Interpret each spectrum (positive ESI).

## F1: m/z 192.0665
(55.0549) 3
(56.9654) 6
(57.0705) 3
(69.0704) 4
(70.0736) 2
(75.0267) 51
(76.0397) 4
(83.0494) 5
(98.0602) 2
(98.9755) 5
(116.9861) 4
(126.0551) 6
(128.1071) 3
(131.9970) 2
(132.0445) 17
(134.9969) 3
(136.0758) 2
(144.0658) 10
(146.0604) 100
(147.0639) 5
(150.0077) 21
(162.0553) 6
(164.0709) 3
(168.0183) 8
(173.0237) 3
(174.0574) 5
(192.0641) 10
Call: Best ion formula, uncertain: C10H10NO3+. Observed at 0.9 min.
Peak formulas, by exact mass: 76.0397 = C2H6NO2+ | 83.0494 = C5H7O+ | 126.0551 = C6H8NO2+ (C4H2O lost) | 132.0445 = C8H6NO+ (C2H4O2 lost) | 146.0604 = C9H8NO+ (CH2O2 lost) | 162.0553 = C9H8NO2+ (CH2O lost) | 192.0641 = C10H10NO3+ precursor

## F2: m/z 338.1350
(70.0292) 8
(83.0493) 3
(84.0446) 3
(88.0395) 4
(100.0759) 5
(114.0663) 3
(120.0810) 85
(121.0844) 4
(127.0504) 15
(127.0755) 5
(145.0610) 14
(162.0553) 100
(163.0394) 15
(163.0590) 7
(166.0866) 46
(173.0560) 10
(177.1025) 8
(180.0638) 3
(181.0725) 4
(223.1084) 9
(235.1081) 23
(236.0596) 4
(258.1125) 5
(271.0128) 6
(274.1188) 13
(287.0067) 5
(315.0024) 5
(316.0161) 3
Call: [M+H]+ of C15H19N3O6; a weak lead is Asp-Gly-Phe, NC(CC(=O)O)C(=O)NCC(=O)NC(Cc1ccccc1)C(=O)O or something close to it. Observed at 0.9 min.
Chance of each structure for C15H19N3O6 [M+H]+: Asp-Gly-Phe, NC(CC(=O)O)C(=O)NCC(=O)NC(Cc1ccccc1)C(=O)O: 0.14 | Gly-Asp-Phe, NCC(=O)NC(CC(=O)O)C(=O)NC(Cc1ccccc1)C(=O)O: 0.03 | something else: 0.83
Peak formulas, by exact mass: 70.0292 = C3H4NO+ | 88.0395 = C3H6NO2+ | 100.0759 = C5H10NO+ | 120.0810 = C8H10N+ | 127.0504 = C5H7N2O2+ | 127.0755 = C7H11O2+ | 145.0610 = C5H9N2O3+ | 162.0553 = C9H8NO2+ | 163.0394 = C9H7O3+ | 166.0866 = C9H12NO2+ | 173.0560 = C6H9N2O4+ | 177.1025 = C10H13N2O+ | 223.1084 = C11H15N2O3+ | 235.1081 = C12H15N2O3+ | 274.1188 = C14H16N3O3+ (CH2O2 + H2O lost)

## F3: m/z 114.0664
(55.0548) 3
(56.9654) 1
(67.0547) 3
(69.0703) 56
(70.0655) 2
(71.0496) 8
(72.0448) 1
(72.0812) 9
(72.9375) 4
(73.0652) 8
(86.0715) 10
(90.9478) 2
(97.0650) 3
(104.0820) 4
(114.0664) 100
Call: Best ion formula, uncertain: C4H8N3O+. The call may need more than this one scan. Observed at 0.9 min.

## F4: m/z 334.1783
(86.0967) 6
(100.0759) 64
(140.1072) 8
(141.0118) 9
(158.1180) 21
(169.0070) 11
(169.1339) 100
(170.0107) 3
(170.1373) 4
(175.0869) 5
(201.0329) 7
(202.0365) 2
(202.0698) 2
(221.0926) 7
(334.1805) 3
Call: Small ions: 169.1339 C9H17N2O+, 158.1180 C8H16NO2+, 140.1072 C8H14NO+, 100.0759 C5H10NO+, 86.0967 C5H12N+. Observed at 0.9 min.

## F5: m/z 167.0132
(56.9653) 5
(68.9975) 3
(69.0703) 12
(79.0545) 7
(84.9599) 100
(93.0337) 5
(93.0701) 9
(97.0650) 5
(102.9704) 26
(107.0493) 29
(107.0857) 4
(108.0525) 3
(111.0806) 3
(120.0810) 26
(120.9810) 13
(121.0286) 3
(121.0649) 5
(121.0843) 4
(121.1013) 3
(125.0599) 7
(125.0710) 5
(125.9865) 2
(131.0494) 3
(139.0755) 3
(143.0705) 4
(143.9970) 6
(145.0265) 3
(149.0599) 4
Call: Probably not a sample metabolite as such: calcium adduct ion, CaC5H7N2O2+. A better scan would help confirm this. Observed at 0.9 min.

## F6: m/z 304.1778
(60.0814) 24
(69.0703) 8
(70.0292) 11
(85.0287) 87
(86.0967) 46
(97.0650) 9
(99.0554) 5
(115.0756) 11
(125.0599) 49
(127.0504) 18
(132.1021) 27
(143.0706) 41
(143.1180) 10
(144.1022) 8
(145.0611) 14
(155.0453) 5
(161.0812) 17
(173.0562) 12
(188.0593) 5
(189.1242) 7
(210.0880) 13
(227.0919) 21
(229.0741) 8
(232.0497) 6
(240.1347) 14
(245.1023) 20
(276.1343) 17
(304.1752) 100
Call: Small ions: 144.1022 C7H14NO2+, 143.1180 C7H15N2O+, 132.1021 C6H14NO2+, 127.0504 C5H7N2O2+, 125.0599 C7H9O2+, 115.0756 C6H11O2+, 99.0554 C4H7N2O+, 97.0650 C6H9O+, 86.0967 C5H12N+, 85.0287 C4H5O2+, 70.0292 C3H4NO+, 69.0703 C5H9+, 60.0814 C3H10N+. Possible markers: 86.0967 (leucine or isoleucine immonium), 85.0287 (the acylcarnitine marker). Observed at 0.9 min.

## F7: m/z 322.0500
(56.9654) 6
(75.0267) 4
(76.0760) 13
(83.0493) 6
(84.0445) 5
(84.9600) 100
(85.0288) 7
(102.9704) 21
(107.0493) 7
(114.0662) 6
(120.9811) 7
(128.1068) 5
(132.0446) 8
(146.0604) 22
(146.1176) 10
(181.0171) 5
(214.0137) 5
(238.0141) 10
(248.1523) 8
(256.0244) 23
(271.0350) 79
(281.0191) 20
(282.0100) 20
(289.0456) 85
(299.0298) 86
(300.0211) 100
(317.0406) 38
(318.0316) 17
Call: Small ions: 114.0662 C4H8N3O+, 107.0493 C7H7O+, 85.0288 C4H5O2+, 84.0445 C4H6NO+, 83.0493 C5H7O+, 76.0760 C3H10NO+. Observed at 0.9 min.

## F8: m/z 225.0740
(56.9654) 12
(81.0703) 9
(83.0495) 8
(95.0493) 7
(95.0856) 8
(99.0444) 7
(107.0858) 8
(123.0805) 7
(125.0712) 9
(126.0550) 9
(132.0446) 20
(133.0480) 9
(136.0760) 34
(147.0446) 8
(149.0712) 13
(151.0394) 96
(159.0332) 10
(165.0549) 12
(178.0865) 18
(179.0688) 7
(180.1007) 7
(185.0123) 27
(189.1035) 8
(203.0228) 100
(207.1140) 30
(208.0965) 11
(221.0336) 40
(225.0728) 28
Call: Best ion formula, uncertain: C9H14NaO5+. Another ion of the same compound would help confirm this. Some main peaks are unassigned, so the spectrum may be mixed. Observed at 1.0 min.

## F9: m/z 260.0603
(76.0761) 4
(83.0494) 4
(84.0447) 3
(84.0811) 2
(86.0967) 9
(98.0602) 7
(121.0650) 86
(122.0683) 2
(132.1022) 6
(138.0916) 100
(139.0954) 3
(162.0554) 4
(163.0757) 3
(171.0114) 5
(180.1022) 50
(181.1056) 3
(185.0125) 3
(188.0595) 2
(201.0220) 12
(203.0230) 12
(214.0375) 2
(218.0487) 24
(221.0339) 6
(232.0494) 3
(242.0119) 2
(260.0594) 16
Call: Likely [4-(2-acetamidoethyl)phenyl] hydrogen sulfate, CC(=O)NCCc1ccc(OS(=O)(=O)O)cc1 (C10H13NO5S, [M+H]+). Observed at 1.0 min.
Chance of each structure for C10H13NO5S [M+H]+: [4-(2-acetamidoethyl)phenyl] hydrogen sulfate, CC(=O)NCCc1ccc(OS(=O)(=O)O)cc1: 0.73 | something else: 0.27
Peak formulas, by exact mass: 76.0761 = C3H10NO+ | 98.0602 = C5H8NO+ | 121.0650 = C8H9O+ | 138.0916 = C8H12NO+ | 162.0554 = C9H8NO2+ (CH6O3S lost) | 171.0114 = C7H7O3S+ (C3H7NO2 lost) | 180.1022 = C10H14NO2+ (piece *Oc1ccc(CCNC(C)=O)cc1) | 201.0220 = C8H9O4S+ (piece *CCc1ccc(OS(=O)(=O)O)cc1) | 218.0487 = C8H12NO4S+ (C2H2O lost) | 260.0594 = C10H14NO5S+ precursor

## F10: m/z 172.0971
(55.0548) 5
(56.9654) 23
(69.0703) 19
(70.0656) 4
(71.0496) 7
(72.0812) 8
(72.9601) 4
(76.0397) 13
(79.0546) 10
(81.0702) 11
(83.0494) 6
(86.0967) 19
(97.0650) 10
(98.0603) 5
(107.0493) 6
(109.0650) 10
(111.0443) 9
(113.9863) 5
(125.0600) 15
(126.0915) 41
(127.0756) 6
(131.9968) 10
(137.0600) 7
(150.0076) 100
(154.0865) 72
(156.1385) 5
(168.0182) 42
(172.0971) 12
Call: Ion formula C8H14NO3+; adduct and structure open. Observed at 1.0 min.
Peak formulas, by exact mass: 55.0548 = C4H7+ | 69.0703 = C5H9+ | 71.0496 = C4H7O+ | 79.0546 = C6H7+ (C2H7NO3 lost) | 81.0702 = C6H9+ (C2H5NO3 lost) | 83.0494 = C5H7O+ (C3H7NO2 lost) | 97.0650 = C6H9O+ (C2H5NO2 lost) | 107.0493 = C7H7O+ (CH7NO2 lost) | 109.0650 = C7H9O+ (CH5NO2 lost) | 111.0443 = C6H7O2+ (C2H7NO lost) | 125.0600 = C7H9O2+ (CH5NO lost) | 127.0756 = C7H11O2+ (CH3NO lost) | 137.0600 = C8H9O2+ (H2O + NH3 lost) | 154.0865 = C8H12NO2+ (H2O lost) | 172.0971 = C8H14NO3+ precursor

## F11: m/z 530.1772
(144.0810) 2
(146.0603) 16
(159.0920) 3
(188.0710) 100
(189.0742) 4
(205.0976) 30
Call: Tentative formulas, best first: C25H28N3O10+, score 0.17. Observed at 1.0 min.

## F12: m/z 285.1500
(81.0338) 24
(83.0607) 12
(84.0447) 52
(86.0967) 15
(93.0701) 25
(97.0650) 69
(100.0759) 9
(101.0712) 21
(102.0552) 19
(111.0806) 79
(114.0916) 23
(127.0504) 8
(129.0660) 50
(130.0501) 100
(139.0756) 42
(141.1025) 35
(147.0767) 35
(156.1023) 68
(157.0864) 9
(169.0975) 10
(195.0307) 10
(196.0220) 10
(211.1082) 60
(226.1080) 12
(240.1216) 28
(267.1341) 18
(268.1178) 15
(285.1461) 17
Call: Small ions: 111.0806 C7H11O+, 97.0650 C6H9O+, 93.0701 C7H9+, 86.0967 C5H12N+, 84.0447 C4H6NO+, 83.0607 C4H7N2+, 81.0338 C5H5O+. Possible markers: 86.0967 (leucine or isoleucine immonium), 84.0447 (glutamate or glutamine fragment). Observed at 1.0 min.

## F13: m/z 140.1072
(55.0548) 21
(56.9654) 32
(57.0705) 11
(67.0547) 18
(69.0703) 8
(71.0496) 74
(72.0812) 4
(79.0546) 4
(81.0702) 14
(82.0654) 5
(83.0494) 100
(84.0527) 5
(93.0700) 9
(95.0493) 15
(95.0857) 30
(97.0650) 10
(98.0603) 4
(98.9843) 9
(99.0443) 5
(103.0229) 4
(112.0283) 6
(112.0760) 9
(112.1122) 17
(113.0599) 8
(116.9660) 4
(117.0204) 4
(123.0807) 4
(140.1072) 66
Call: Ion C8H14NO+, likely [M+H]+ of C8H13NO; structure open. Observed at 1.0 min.
Peak formulas, by exact mass: 55.0548 = C4H7+ (C4H7NO lost) | 57.0705 = C4H9+ (C4H5NO lost) | 67.0547 = C5H7+ (C3H7NO lost) | 69.0703 = C5H9+ (C3H5NO lost) | 71.0496 = C4H7O+ (C4H7N lost) | 72.0812 = C4H10N+ (C4H4O lost) | 79.0546 = C6H7+ (C2H7NO lost) | 81.0702 = C6H9+ (C2H5NO lost) | 82.0654 = C5H8N+ (C3H6O lost) | 83.0494 = C5H7O+ (C3H7N lost) | 93.0700 = C7H9+ (CH5NO lost) | 95.0493 = C6H7O+ (C2H7N lost) | 95.0857 = C7H11+ (CH3NO lost) | 97.0650 = C6H9O+ (C2H5N lost) | 98.0603 = C5H8NO+ (C3H6 lost) | 112.0760 = C6H10NO+ (C2H4 lost) | 112.1122 = C7H14N+ (CO lost) | 123.0807 = C8H11O+ (NH3 lost) | 140.1072 = C8H14NO+ precursor

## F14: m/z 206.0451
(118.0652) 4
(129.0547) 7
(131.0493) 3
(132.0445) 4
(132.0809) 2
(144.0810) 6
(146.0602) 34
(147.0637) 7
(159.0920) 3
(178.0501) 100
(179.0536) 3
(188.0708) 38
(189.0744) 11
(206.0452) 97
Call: Likely xanthurenic acid, O=C(O)c1cc(O)c2cccc(O)c2n1 (C10H7NO4, [M+H]+). Likely class: Quinolines and derivatives. Observed at 1.0 min.
Chance of each structure for C10H7NO4 [M+H]+: xanthurenic acid, O=C(O)c1cc(O)c2cccc(O)c2n1: 0.75 | something else: 0.25
Peak formulas, by exact mass: 118.0652 = C8H8N+ (C2O4 lost) | 132.0445 = C8H6NO+ (C2H2O3 lost) | 178.0501 = C9H8NO3+ (CO lost) | 206.0452 = C10H8NO4+ precursor

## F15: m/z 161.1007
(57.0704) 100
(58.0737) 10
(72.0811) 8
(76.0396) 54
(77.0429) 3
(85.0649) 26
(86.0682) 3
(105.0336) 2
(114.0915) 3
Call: Ion C7H14NO3+, likely [M+H]+ of C7H13NO3; structure open. The selected precursor is its M+1 isotope peak. Observed at 1.0 min.

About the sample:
Organism or sample type: Homo sapiens
Instrument: Q Exactive
Sample: clinical group: healthy; extract: methanol; material: urine; method: C18 positive ESI, Q Exactive
Project: Amerindians UrbanizationGradient
